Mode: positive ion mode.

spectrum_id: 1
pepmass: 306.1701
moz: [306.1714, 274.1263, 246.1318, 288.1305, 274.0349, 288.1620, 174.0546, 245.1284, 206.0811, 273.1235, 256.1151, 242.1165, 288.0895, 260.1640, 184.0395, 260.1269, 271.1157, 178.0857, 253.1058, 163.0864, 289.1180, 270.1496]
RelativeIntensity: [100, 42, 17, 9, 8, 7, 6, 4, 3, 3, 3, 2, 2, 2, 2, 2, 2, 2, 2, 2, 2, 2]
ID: Composition C17H24NO4+; not identified further. A better scan would help confirm this. It comes off at 212 s.

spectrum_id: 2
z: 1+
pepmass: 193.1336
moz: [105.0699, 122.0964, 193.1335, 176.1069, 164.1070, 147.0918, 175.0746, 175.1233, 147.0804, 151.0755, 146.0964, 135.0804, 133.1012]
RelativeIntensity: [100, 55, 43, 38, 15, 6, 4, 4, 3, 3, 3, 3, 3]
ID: Likely 3-amino-N-(2-phenylethyl)propanamide, NCCC(=O)NCCc1ccccc1 (C11H16N2O, [M+H]+). Likely class: Carboxylic acids and derivatives. Confidence 0.76. It comes off at 218 s.
Fragment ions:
- 105.0699 = C8H9+ (piece *CCc1ccccc1)
- 122.0964 = C8H12N+ (piece *NCCc1ccccc1)
- 147.0918 = C9H11N2+ (C2H6O lost)
- 164.1070 = C10H14NO+ (CH3N lost)
- 176.1069 = C11H14NO+ (NH3 lost)
- 193.1335 = C11H17N2O+ precursor
Possible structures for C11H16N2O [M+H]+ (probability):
- 76% 3-amino-N-(2-phenylethyl)propanamide, NCCC(=O)NCCc1ccccc1
- 24% something else

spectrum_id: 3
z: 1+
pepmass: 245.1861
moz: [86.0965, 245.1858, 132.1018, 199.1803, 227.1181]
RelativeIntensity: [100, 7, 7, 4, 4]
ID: Tentatively Leucylleucine, CC(C)CC(N)C(=O)NC(CC(C)C)C(=O)O or a related isomer (C12H24N2O3, [M+H]+). Likely class: Carboxylic acids and derivatives. Confidence 0.55. It comes off at 215 s.
Fragment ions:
- 86.0965 = C5H12N+ (C7H13NO3 lost)
- 132.1018 = C6H14NO2+ (C6H11NO lost)
- 199.1803 = C11H23N2O+ (CH2O2 lost)
- 245.1858 = C12H25N2O3+ precursor
Possible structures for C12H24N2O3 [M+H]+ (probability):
- 55% Leucylleucine, CC(C)CC(N)C(=O)NC(CC(C)C)C(=O)O
- 5% H-Leu-Ile-OH, CCC(C)C(NC(=O)C(N)CC(C)C)C(=O)O
- 4% H-Ile-Leu-OH, CCC(C)C(N)C(=O)NC(CC(C)C)C(=O)O
- 3% Isoleucylisoleucine, CCC(C)C(N)C(=O)NC(C(=O)O)C(C)CC
- 33% something else

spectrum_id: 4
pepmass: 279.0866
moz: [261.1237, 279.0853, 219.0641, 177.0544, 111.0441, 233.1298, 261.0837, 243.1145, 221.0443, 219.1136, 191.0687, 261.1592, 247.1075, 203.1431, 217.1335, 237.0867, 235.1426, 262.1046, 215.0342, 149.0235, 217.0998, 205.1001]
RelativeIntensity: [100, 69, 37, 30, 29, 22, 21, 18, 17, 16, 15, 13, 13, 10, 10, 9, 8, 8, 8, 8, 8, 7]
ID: Composition C14H15O6+; not identified further. A better scan would help confirm this. It comes off at 190 s.

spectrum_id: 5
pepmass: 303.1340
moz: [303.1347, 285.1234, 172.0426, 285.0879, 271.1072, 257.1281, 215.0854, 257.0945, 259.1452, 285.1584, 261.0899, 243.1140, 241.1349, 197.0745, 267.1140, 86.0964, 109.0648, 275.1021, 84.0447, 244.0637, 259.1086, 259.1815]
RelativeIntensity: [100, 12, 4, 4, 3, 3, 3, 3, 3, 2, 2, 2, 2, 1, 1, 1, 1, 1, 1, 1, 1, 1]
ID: Composition C16H19N2O4+; not identified further. A better scan would help confirm this. It comes off at 213 s.

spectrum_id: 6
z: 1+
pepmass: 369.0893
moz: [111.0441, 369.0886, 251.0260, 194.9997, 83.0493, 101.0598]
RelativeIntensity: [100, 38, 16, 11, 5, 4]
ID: Fragments with one fitting formula: 111.0441 C6H7O2+, 83.0493 C5H7O+. It comes off at 192 s.

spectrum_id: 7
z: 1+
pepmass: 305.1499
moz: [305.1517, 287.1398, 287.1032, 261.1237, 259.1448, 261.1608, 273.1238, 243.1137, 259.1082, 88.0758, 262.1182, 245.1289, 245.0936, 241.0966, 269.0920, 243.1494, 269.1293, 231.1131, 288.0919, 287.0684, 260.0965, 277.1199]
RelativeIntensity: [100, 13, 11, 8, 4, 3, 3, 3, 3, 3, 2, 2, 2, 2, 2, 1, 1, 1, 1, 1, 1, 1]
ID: Precursor loses H2O to 287.1398, CH4O to 273.1238, CO2 to 261.1608, CH2O2 to 259.1448. Fragments with one fitting formula: 88.0758 C4H10NO+. It comes off at 190 s.

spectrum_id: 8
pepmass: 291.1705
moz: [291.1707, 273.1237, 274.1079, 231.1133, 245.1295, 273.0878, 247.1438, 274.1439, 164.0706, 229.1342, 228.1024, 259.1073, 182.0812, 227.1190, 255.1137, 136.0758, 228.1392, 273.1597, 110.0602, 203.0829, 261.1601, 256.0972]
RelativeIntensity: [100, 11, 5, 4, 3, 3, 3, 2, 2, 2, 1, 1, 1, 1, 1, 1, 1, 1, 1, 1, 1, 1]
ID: Tentative composition C16H23N2O3+. The call may need more than this one scan. It comes off at 192 s.

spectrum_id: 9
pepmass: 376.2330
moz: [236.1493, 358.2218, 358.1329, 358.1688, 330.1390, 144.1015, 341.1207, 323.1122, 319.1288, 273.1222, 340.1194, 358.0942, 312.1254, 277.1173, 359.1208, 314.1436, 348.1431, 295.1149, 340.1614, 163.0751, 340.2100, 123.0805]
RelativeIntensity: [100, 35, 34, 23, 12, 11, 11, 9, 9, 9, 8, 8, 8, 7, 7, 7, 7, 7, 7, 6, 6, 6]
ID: Tentatively the lipid LDGTS 8:1;O (C18H33NO7, [M+H]+). A better scan would help confirm this. Confidence 0.62. It comes off at 209 s.
Fragment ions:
- 123.0805 = C8H11O+
- 144.1015 = C7H14NO2+
- 163.0751 = C10H11O2+
- 236.1493 = C10H22NO5+ (C8H12O2 lost)
- 358.2218 = C18H32NO6+ (H2O lost)

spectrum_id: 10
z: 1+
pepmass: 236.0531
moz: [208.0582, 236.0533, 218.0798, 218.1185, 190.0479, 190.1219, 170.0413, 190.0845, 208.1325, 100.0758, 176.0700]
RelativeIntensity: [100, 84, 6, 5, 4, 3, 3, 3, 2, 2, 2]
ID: Precursor loses CO to 208.0582. Candidate ion formulas, none certain: C9H11NNaO5+ (score 0.22, explains 44%). It comes off at 189 s.

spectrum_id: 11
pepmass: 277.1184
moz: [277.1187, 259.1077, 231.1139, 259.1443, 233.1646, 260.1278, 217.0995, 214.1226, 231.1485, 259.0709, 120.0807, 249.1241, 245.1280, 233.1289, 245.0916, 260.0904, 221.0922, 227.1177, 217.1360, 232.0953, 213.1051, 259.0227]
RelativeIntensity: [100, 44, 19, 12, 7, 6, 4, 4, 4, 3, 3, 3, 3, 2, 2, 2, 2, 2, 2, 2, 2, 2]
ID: Composition C14H17N2O4+; not identified further. It comes off at 212 s.

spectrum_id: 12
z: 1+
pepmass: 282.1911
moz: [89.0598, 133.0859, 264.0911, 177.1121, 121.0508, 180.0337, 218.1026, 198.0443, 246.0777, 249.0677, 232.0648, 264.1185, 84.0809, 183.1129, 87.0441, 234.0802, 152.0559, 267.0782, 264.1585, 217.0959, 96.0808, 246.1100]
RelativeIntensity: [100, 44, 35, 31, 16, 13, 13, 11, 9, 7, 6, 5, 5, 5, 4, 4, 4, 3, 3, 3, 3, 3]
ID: Tentative composition C12H28NO6+. Confidence 0.73. It comes off at 216 s.
Fragment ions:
- 84.0809 = C5H10N+ (C7H18O6 lost)
- 87.0441 = C4H7O2+ (C8H21NO4 lost)
- 89.0598 = C4H9O2+ (C8H19NO4 lost)
- 177.1121 = C8H17O4+ (C4H11NO2 lost)

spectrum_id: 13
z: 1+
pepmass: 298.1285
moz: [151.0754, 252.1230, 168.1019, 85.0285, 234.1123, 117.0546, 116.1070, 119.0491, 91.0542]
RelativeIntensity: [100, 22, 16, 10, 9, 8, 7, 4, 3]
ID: Tentatively COc1cc(CCNC(CCC(=O)O)C(=O)O)ccc1O or a related isomer (C14H19NO6, [M+H]+). Confidence 0.61. It comes off at 209 s.
Fragment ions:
- 85.0285 = C4H5O2+
- 116.1070 = C6H14NO+ (C8H6O5 lost)
- 117.0546 = C5H9O3+ (C9H11NO3 lost)
- 151.0754 = C9H11O2+ (C5H9NO4 lost)
- 168.1019 = C9H14NO2+ (C5H6O4 lost)
- 234.1123 = C13H16NO3+ (CH2O2 + H2O lost)
- 252.1230 = C13H18NO4+ (CH2O2 lost)

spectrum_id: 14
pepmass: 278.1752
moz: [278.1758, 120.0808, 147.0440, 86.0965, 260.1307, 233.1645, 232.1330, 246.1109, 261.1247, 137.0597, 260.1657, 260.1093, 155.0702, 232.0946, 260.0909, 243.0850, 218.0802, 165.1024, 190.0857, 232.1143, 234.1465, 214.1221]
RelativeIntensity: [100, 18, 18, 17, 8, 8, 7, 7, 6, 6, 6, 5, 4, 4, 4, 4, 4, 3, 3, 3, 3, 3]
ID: Tentative composition C16H24NO3+. Confidence 0.82. It comes off at 213 s.
Fragment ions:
- 86.0965 = C5H12N+ (C11H12O3 lost)
- 120.0808 = C8H10N+ (C8H14O3 lost)
- 137.0597 = C8H9O2+ (C8H15NO lost)
- 147.0440 = C9H7O2+ (C7H17NO lost)
- 155.0702 = C8H11O3+ (C8H13N lost)
- 190.0857 = C11H12NO2+ (C5H12O lost)
- 214.1221 = C14H16NO+ (C2H8O2 lost)
- 232.1330 = C14H18NO2+ (C2H6O lost)
- 278.1758 = C16H24NO3+ precursor

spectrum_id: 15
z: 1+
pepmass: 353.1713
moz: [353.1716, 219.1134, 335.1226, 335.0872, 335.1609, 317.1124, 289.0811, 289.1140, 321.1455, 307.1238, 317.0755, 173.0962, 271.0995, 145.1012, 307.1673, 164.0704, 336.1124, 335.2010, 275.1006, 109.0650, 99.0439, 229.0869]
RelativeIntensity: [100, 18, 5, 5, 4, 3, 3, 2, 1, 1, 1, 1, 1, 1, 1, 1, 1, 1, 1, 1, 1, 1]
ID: Precursor loses H2O to 335.1609. Fragments with one fitting formula: 145.1012 C11H13+, 109.0650 C7H9O+, 99.0439 C5H7O2+. It comes off at 203 s.

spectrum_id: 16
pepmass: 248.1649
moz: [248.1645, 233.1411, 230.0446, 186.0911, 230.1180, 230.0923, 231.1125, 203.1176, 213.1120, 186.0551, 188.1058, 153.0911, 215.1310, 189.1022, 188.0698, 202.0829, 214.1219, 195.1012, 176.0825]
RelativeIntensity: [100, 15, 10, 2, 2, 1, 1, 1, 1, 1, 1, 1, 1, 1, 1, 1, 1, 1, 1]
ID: Tentative composition C15H22NO2+. Confidence 0.53. It comes off at 194 s.
Fragment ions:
- 153.0911 = C9H13O2+ (C6H9N lost)
- 186.0911 = C12H12NO+ (C3H10O lost)
- 214.1219 = C14H16NO+ (CH6O lost)
- 233.1411 = C14H19NO2+•
- 248.1645 = C15H22NO2+ precursor
Possible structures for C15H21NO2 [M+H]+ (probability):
- 7% COc1c2c(c3c(c1OC)CCN(C)C3)CCC2
- 4% 1-butyl-6,7-dimethoxy-3,4-dihydroisoquinoline, CCCCC1=NCCc2cc(OC)c(OC)cc21
- 89% something else

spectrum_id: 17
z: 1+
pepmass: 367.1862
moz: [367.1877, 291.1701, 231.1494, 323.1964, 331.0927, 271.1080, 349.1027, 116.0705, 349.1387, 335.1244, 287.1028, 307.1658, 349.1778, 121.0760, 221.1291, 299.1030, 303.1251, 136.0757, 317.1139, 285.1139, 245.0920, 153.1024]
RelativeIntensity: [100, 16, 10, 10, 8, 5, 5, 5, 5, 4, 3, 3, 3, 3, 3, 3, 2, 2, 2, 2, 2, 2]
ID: Precursor loses CO2 to 323.1964, C2H4O2 to 307.1658, C6H10O4 to 221.1291. Candidate ion formulas, none certain: C18H27N2O6+ (score 0.82, explains 56%). Top candidate: [M+H]+ of C18H26N2O6. If C18H27N2O6+: fragment formulas: 323.1964 C17H27N2O4+, 307.1658 C16H23N2O4+, 291.1701 C16H23N2O3+, 287.1028 C15H15N2O4+, 271.1080 C15H15N2O3+, 231.1494 C14H19N2O+, 221.1291 C12H17N2O2+, 153.1024 C8H13N2O+, 136.0757 C8H10NO+, 121.0760 C7H9N2+, 116.0705 C5H10NO2+. It comes off at 207 s.

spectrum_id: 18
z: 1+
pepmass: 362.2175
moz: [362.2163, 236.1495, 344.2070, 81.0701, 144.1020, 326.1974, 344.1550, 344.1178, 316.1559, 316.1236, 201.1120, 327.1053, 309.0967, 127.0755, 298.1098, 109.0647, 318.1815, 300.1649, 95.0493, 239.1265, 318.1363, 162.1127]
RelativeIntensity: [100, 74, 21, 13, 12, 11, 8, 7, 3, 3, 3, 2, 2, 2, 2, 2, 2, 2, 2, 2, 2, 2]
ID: Precursor loses H2O to 344.2070. Candidate ion formulas, none certain: C17H32NO7+ (score 0.92, explains 54%). Top candidate: [M+H]+ of C17H31NO7. If C17H32NO7+: peaks explained: 344.2070 C17H30NO6+, 236.1495 C10H22NO5+, 144.1020 C7H14NO2+, 81.0701 C6H9+. It comes off at 193 s.

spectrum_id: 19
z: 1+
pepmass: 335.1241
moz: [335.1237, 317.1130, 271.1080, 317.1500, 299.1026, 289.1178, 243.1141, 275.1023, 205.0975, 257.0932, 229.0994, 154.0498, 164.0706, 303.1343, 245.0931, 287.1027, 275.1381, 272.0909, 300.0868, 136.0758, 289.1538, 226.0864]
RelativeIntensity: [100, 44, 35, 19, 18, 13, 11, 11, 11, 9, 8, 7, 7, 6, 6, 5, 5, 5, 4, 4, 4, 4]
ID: Ion C16H19N2O6+, likely [M+H]+ of C16H18N2O6; structure open. Confidence 0.77. It comes off at 204 s.
Fragment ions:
- 136.0758 = C8H10NO+ (C8H9NO5 lost)
- 154.0498 = C7H8NO3+ (C9H11NO3 lost)
- 164.0706 = C9H10NO2+ (C7H9NO4 lost)
- 205.0975 = C11H13N2O2+ (C5H6O4 lost)
- 226.0864 = C14H12NO2+ (C2H7NO4 lost)
- 271.1080 = C15H15N2O3+ (CH2O2 + H2O lost)
- 272.0909 = C15H14NO4+ (CH5NO2 lost)
- 275.1023 = C14H15N2O4+ (C2H4O2 lost)
- 287.1027 = C15H15N2O4+ (CH4O2 lost)
- 289.1178 = C15H17N2O4+ (CH2O2 lost)
- 299.1026 = C16H15N2O4+ (2 H2O lost)
- 300.0868 = C16H14NO5+ (H2O + NH3 lost)
- 317.1130 = C16H17N2O5+ (H2O lost)
- 335.1237 = C16H19N2O6+ precursor

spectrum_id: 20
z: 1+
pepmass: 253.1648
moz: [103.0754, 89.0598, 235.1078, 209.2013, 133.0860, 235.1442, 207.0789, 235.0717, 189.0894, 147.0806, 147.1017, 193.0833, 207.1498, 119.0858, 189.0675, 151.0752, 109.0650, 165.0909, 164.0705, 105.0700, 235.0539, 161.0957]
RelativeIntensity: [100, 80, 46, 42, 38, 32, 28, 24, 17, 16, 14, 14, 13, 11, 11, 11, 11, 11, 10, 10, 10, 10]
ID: Fragments with one fitting formula: 147.1017 C7H15O3+, 103.0754 C5H11O2+, 89.0598 C4H9O2+. It comes off at 199 s.

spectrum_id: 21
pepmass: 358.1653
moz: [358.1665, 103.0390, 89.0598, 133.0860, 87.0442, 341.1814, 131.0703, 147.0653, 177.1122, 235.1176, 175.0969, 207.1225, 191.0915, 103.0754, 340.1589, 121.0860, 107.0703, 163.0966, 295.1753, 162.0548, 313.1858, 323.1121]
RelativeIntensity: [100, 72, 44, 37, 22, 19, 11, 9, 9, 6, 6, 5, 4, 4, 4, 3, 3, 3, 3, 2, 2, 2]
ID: Candidate ion formulas, none certain: C20H24NO5+ (score 0.78, explains 81%). If C20H24NO5+: peaks explained: 191.0915 C8H15O5+, 175.0969 C8H15O4+, 147.0653 C6H11O4+, 131.0703 C6H11O3+, 107.0703 C4H11O3+, 103.0754 C5H11O2+, 103.0390 C4H7O3+, 87.0442 C4H7O2+. It comes off at 203 s.

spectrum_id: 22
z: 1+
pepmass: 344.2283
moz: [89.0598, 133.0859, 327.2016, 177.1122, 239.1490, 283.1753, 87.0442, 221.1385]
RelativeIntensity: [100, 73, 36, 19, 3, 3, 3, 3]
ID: Likely heptaethylene glycol, OCCOCCOCCOCCOCCOCCOCCO (C14H30O8, [M+NH4]+). Likely class: Organooxygen compounds. Confidence 0.80. It comes off at 198 s.
Fragment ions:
- 89.0598 = C4H9O2+ (piece *CCOCCO)
- 177.1122 = C8H17O4+ (piece *CCOCCOCCOCCO)
- 327.2016 = C14H31O8+ (NH3 lost)
Possible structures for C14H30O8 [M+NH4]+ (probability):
- 80% heptaethylene glycol, OCCOCCOCCOCCOCCOCCOCCO
- 20% something else

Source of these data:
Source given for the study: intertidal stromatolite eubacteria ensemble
Mass spectrometer: Q Exactive
Study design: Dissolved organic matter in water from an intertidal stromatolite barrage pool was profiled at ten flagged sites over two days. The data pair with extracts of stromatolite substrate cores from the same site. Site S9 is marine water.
Site: S8
Method: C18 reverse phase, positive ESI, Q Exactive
Setting: stromatolite barrage pool
Material: pool water (dissolved organic matter)
Study: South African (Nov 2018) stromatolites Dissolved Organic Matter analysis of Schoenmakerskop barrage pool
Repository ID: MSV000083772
